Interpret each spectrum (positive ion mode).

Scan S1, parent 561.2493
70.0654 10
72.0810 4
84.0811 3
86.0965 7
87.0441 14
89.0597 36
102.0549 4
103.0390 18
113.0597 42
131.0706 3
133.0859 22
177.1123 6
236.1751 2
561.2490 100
Formula candidates: C21H41N2O15+ 0.37. Low-mass fragments fit 131.0706 C6H11O3+, 113.0597 C6H9O2+, 103.0390 C4H7O3+, 102.0549 C4H8NO2+, 89.0597 C4H9O2+, 87.0441 C4H7O2+, 86.0965 C5H12N+, 84.0811 C5H10N+, 72.0810 C4H10N+, 70.0654 C4H8N+. RT 2.9 min.

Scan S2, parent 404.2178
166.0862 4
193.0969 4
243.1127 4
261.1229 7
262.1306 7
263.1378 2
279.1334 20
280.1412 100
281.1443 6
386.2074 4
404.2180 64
Formula candidates: C21H30N3O5+ 0.78. If right, neutral C21H29N3O5, [M+H]+. Under C21H30N3O5+: assigned ions: 279.1334 C14H19N2O4+, 261.1229 C14H17N2O3+, 243.1127 C14H15N2O2+, 193.0969 C10H13N2O2+. RT 3.1 min.

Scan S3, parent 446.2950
59.0496 75 C3H7O+
70.0654 6
72.0810 5
84.0808 6
86.0965 9
87.0440 11 C4H7O2+
89.0597 99 C4H9O2+
103.0753 100 C5H11O2+
133.0859 61
147.1015 35 C7H15O3+
148.0756 5
177.1122 16 C8H17O4+
293.1428 6
429.2579 13
[M+NH4]+ of C19H40O10, probably nonaethylene glycol monomethyl ether, COCCOCCOCCOCCOCCOCCOCCOCCOCCO. Likely class: Organooxygen compounds. RT 2.9 min.
Possible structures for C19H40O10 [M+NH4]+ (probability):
- nonaethylene glycol monomethyl ether, COCCOCCOCCOCCOCCOCCOCCOCCOCCO: 0.73
- other: 0.27

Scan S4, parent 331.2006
70.0654 4 C4H8N+
72.0810 3 C4H10N+
84.0808 5 C5H10N+
85.0285 4 C4H5O2+
86.0964 7 C5H12N+
93.0698 2 C7H9+
111.0917 5 C6H11N2+
120.0807 1 C8H10N+
121.0647 19 C8H9O+
129.1021 2 C6H13N2O+
173.1285 3 C8H17N2O2+
211.1441 23 C11H19N2O2+
231.1490 2 C14H19N2O+
331.2010 100 precursor
Ion formula probably C19H27N2O3+. RT 2.9 min.

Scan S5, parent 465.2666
70.0654 35 C4H8N+
72.0810 16 C4H10N+
84.0809 12 C5H10N+
86.0965 44 C5H12N+
89.0597 17
110.0712 8 C5H8N3+
120.0809 24 C8H10N+
136.0757 12 C8H10NO+
143.1175 11 C7H15N2O+
180.1019 10 C10H14NO2+
227.2014 12 C14H27O2+
271.1438 10
280.1173 10 C14H18NO5+
465.2708 100 precursor
Ion formula probably C21H38N4NaO6+. This ion alone may not settle the call. RT 3.1 min.

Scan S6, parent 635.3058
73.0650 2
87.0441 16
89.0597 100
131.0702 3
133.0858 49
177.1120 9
Formula candidates: C33H47O12+ 0.79. If right, neutral C33H46O12, [M+H]+. Under C33H47O12+: main product ions: 177.1120 C8H17O4+, 89.0597 C4H9O2+, 87.0441 C4H7O2+. RT 3.1 min.

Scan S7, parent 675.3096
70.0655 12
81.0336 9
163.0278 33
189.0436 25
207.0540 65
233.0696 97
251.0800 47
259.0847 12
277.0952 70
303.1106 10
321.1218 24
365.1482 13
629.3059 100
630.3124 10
Precursor loses CH2O2 to 629.3059. Low-mass fragments fit 81.0336 C5H5O+, 70.0655 C4H8N+. RT 3.0 min.

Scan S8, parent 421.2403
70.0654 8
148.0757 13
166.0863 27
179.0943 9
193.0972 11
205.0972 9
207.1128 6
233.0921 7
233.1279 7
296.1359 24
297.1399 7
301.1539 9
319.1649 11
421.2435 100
Low-mass fragments fit 70.0654 C4H8N+. RT 3.0 min.

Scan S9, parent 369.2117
70.0654 6 C4H8N+
86.0965 3
87.0441 100 C4H7O2+
89.0597 14
110.0712 6 C5H8N3+
114.0549 7 C5H8NO2+
115.0752 2
124.0757 3
133.0859 6
164.0706 8 C9H10NO2+
182.0811 13 C9H12NO3+
183.0847 2
Ion C17H29N4O5+, likely [M+H]+ of C17H28N4O5; structure open. Likely class: Carboxylic acids and derivatives. This scan alone may not settle the call. RT 2.8 min.

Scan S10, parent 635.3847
73.0651 2
87.0441 16 C4H7O2+
89.0597 100 C4H9O2+
131.0702 4
133.0859 49
177.1121 9 C8H17O4+
[M+H]+ of C28H58O15, probably HO-PEG14-OH, OCCOCCOCCOCCOCCOCCOCCOCCOCCOCCOCCOCCOCCOCCO. Likely class: Organooxygen compounds. RT 3.1 min.
Possible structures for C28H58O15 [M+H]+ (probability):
- HO-PEG14-OH, OCCOCCOCCOCCOCCOCCOCCOCCOCCOCCOCCOCCOCCOCCO: 0.83
- other: 0.17

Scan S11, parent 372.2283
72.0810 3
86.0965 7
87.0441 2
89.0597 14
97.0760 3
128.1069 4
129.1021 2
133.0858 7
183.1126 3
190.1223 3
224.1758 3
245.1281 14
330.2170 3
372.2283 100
Precursor loses C2H2O to 330.2170. Low-mass fragments fit 129.1021 C6H13N2O+, 128.1069 C7H14NO+, 97.0760 C5H9N2+, 89.0597 C4H9O2+, 87.0441 C4H7O2+, 86.0965 C5H12N+, 72.0810 C4H10N+. RT 3.1 min.

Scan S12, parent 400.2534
70.0654 34
72.0810 24
73.0286 13 C3H5O2+
86.0965 27
87.0441 100 C4H7O2+
89.0597 98 C4H9O2+
131.0702 29 C6H11O3+
133.0859 50
142.1226 40
175.0966 22 C8H15O4+
177.1125 12 C8H17O4+
213.1230 12
253.2384 14
400.2545 17 precursor
Ion formula probably C17H38NO9+. RT 2.9 min.

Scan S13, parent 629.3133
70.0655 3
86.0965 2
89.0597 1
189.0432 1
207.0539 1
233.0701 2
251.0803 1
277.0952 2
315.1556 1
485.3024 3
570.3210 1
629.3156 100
Low-mass fragments fit 89.0597 C4H9O2+, 86.0965 C5H12N+, 70.0655 C4H8N+. RT 3.0 min.

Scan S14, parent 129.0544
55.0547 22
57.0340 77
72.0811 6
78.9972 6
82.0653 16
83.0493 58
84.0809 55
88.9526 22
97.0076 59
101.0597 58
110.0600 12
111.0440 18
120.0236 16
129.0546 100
Precursor loses H2O to 111.0440, CO to 101.0597, CH2O2 to 83.0493, C2H2O3 to 55.0547. Low-mass fragments fit 111.0440 C6H7O2+, 101.0597 C5H9O2+, 83.0493 C5H7O+, 57.0340 C3H5O+, 55.0547 C4H7+. RT 3.0 min.

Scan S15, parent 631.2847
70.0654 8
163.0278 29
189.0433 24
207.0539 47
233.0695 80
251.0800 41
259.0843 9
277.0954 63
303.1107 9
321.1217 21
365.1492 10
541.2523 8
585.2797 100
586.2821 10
Precursor loses CH2O2 to 585.2797. Low-mass fragments fit 70.0654 C4H8N+. RT 3.0 min.

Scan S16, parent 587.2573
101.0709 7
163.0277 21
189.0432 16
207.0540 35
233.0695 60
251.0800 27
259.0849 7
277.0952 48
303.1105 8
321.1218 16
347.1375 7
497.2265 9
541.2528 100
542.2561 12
Precursor loses CH2O2 to 541.2528. Low-mass fragments fit 101.0709 C4H9N2O+. RT 2.9 min.

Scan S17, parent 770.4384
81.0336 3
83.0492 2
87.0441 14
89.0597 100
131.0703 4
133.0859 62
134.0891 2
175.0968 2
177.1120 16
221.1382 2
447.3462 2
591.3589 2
Low-mass fragments fit 89.0597 C4H9O2+, 87.0441 C4H7O2+. RT 2.9 min.

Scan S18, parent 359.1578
70.0654 3 C4H8N+
72.0810 3 C4H10N+
86.0965 13 C5H12N+
121.0648 3 C8H9O+
142.1228 3 C8H16NO+
146.0576 3 C7H9NNaO+
199.1803 4
204.0632 44 C9H11NNaO3+
205.0667 2
206.0425 11 C8H9NNaO4+
217.1339 2 C13H17N2O+
221.0658 3
327.1308 3 C16H20N2NaO4+ (loss of CH4O)
359.1580 100 precursor
Ion C17H24N2NaO5+, likely [M+Na]+ of C17H24N2O5; structure open. RT 3.1 min.

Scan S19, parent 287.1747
70.0654 3 C4H8N+
72.0810 2 C4H10N+
84.0809 2 C5H10N+
86.0965 3 C5H12N+
87.0441 3 C4H7O2+
97.0760 2 C5H9N2+
105.0699 19 C8H9+
142.0863 14 C7H12NO2+
170.0813 2
195.1125 1 C10H15N2O2+ (loss of C7H8)
201.1385 17 C13H17N2+ (loss of C4H6O2)
202.1419 1
215.1553 1 C14H19N2+ (loss of C3H4O2)
287.1748 100 precursor
Ion formula probably C17H23N2O2+. This ion alone may not settle the call. RT 3.1 min.

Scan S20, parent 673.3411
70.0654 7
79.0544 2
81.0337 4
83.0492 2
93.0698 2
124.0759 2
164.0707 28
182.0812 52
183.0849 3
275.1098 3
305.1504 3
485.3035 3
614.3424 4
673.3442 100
Low-mass fragments fit 81.0337 C5H5O+, 70.0654 C4H8N+. RT 3.1 min.

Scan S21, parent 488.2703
70.0654 24
72.0810 14
73.0287 26 C3H5O2+
84.0809 12
86.0965 28
87.0441 17 C4H7O2+
89.0597 100 C4H9O2+
101.0597 33 C5H9O2+
117.0546 18 C5H9O3+
133.0859 63
145.0496 32 C6H9O4+
156.0767 15
177.1122 19 C8H17O4+
293.1426 35
The ion is C20H42NO12+. This scan alone may not settle the call. RT 2.9 min.

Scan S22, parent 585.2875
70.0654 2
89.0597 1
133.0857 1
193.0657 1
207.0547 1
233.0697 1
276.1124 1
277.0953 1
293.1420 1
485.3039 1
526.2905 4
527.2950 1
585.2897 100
Low-mass fragments fit 89.0597 C4H9O2+, 70.0654 C4H8N+. RT 2.9 min.

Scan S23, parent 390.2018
148.0755 5 C9H10NO+
166.0863 16 C9H12NO2+
193.0971 52 C10H13N2O2+
219.1127 9 C12H15N2O2+
221.1285 37 C12H17N2O2+
247.1075 20 C13H15N2O3+
248.1149 6
265.1180 34 C13H17N2O4+
266.1257 100 C13H18N2O4+•
267.1295 6
273.1595 5 C16H21N2O2+
301.1540 9 C17H21N2O3+ (loss of C3H7NO2)
319.1649 17 C17H23N2O4+ (loss of C3H5NO)
390.2023 61 precursor
Ion formula probably C20H28N3O5+. This ion alone may not settle the call. RT 3.0 min.

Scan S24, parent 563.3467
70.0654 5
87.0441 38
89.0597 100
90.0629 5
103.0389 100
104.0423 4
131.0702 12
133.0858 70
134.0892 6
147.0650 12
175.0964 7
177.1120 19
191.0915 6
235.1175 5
Ion formula probably C24H52NO13+. What was isolated is the M+1 isotope of that ion. RT 2.9 min.

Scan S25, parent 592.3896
87.0441 11 C4H7O2+
89.0597 100 C4H9O2+
103.0388 6 C4H7O3+
131.0701 3
133.0858 65
175.0963 2
177.1120 17 C8H17O4+
221.1385 2
547.3316 3
Ion C26H58NO13+, likely [M+NH4]+ of C26H54O13; structure open. Likely class: Organooxygen compounds. RT 2.9 min.
Possible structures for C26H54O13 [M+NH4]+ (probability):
- CCOCCOCCOCCOCCOCCOCCOCCOCCOCCOCCOCCOCCO: 0.43
- OCCOCCOCCOCCOCCOCCCCOCCOCCOCCOCCOCCOCCO: 0.05
- other: 0.52

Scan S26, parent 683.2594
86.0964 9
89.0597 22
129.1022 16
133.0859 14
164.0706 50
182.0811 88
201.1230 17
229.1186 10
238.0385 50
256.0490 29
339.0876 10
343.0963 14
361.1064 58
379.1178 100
Formula candidates: C30H45N4O10P2+ 0.17. Low-mass fragments fit 129.1022 C6H13N2O+, 89.0597 C4H9O2+, 86.0964 C5H12N+. RT 2.8 min.

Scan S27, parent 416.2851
70.0654 5
72.0810 4
73.0650 48 C4H9O+
86.0965 8
87.0441 7 C4H7O2+
89.0597 100 C4H9O2+
90.0630 4
117.0910 62 C6H13O2+
133.0859 54
134.0891 3
135.0206 4
161.1172 15 C8H17O3+
177.1122 13 C8H17O4+
399.2590 10 C18H39O9+ (loss of NH3)
[M+NH4]+ of C18H38O9, probably 3,6,9,12,15,18,21,24-octaoxahexacosan-1-ol, CCOCCOCCOCCOCCOCCOCCOCCOCCO. Likely class: Organooxygen compounds. RT 3.1 min.
Possible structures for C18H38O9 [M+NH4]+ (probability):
- 3,6,9,12,15,18,21,24-octaoxahexacosan-1-ol, CCOCCOCCOCCOCCOCCOCCOCCOCCO: 0.74
- other: 0.26

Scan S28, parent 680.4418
73.0651 2
87.0441 15 C4H7O2+
89.0597 100 C4H9O2+
103.0390 2
131.0703 5 C6H11O3+
133.0859 62
175.0965 3
177.1121 15 C8H17O4+
221.1387 2
Ion C30H66NO15+, likely [M+NH4]+ of C30H62O15; structure open. Likely class: Organooxygen compounds. RT 3.1 min.
Possible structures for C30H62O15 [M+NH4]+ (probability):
- CCOCCOCCOCCOCCOCCOCCOCCOCCOCCOCCOCCOCCOCCOCCO: 0.43
- OCCOCCOCCOCCOCCOCCOCCCCOCCOCCOCCOCCOCCOCCOCCO: 0.17
- other: 0.40

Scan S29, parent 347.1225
138.0549 15 C7H8NO2+
164.0706 12 C9H10NO2+
166.0499 16 C8H8NO3+
182.0811 15 C9H12NO3+
226.0864 21 C14H12NO2+
241.0970 26 C14H13N2O2+
268.0963 14 C16H14NO3+ (loss of CH5NO3)
269.0919 14 C15H13N2O3+ (loss of C2H6O3)
286.1067 9 C16H16NO4+ (loss of CH3NO2)
287.1022 31 C15H15N2O4+ (loss of C2H4O2)
301.1177 27 C16H17N2O4+ (loss of CH2O2)
311.1016 9 C17H15N2O4+ (loss of 2 H2O)
319.1286 9 C16H19N2O5+ (loss of CO)
347.1239 100 precursor
Ion C17H19N2O6+, likely [M+H]+ of C17H18N2O6; structure open. RT 2.9 min.

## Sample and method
Organism: Homo sapiens
Mass spectrometer: Q Exactive
Study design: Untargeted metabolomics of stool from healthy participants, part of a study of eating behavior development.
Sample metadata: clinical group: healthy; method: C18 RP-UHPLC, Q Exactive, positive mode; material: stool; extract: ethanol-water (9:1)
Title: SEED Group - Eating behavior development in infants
